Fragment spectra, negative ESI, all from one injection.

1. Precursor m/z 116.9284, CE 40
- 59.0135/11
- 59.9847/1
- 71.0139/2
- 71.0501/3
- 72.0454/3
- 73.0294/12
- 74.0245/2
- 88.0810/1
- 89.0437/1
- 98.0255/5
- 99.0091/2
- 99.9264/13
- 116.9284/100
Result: Formula: undetermined. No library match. It comes off at 1.5 min.

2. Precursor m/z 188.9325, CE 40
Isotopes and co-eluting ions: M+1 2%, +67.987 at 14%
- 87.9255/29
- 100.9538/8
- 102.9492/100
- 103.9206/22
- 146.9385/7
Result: Likely inorganic or metal-containing ion. (p = 0.80). It comes off at 1.5 min.

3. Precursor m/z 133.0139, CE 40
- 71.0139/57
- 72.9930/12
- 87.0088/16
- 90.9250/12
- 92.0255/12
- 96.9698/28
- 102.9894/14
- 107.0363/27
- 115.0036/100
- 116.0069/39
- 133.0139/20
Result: Mass differences fit H2O to 115.0036. Formula: undetermined. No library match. The spectrum may be mixed. It comes off at 1.5 min.

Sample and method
Sample origin: Caenorhabditis elegans
Treatment: heat shock
Fraction: 4.5-5 min
Method: negative mode
Sample: fractionation: fraction 4.5-5 min
Data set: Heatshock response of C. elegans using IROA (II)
